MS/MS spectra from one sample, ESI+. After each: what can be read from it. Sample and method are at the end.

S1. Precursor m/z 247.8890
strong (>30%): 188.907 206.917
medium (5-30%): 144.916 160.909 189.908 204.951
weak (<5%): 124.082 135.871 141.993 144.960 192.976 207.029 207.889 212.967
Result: Likely inorganic or metal-containing ion. Elutes at 1.3 min.

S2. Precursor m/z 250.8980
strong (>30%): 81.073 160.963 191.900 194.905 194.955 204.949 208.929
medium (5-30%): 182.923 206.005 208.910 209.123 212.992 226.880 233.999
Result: Likely inorganic or metal-containing ion. Elutes at 1.7 min.

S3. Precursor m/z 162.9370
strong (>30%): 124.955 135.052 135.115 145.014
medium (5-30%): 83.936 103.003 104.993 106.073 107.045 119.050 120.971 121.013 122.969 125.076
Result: No annotation. Elutes at 1.3 min.

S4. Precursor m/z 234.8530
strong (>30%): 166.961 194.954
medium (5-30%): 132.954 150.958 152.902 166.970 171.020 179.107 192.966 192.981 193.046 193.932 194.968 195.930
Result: Likely inorganic or metal-containing ion. Elutes at 1.6 min.

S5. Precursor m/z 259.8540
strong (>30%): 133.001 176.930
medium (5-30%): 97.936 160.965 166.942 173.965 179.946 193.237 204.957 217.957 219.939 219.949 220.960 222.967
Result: Likely inorganic or metal-containing ion. Elutes at 1.3 min.

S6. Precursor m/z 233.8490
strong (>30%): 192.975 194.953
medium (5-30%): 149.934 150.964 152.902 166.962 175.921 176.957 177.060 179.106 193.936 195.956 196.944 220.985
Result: Ion formula probably C4BrCl2NNa+. Much of the strong signal is not assigned to this ion. Elutes at 1.4 min.

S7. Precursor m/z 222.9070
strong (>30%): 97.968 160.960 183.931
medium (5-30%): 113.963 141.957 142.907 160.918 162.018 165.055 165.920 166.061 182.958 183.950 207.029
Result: Likely inorganic or metal-containing ion. Elutes at 1.2 min.

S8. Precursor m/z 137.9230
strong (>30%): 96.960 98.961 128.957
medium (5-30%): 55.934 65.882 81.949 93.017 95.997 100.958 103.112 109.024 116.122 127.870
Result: Likely inorganic or metal-containing ion. A better scan would help confirm this. Elutes at 1.7 min.

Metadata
Organism listed for the study: Lecanicillium psalliotae
Instrument: Xevo TQ MS
Sample: strain: H35
Data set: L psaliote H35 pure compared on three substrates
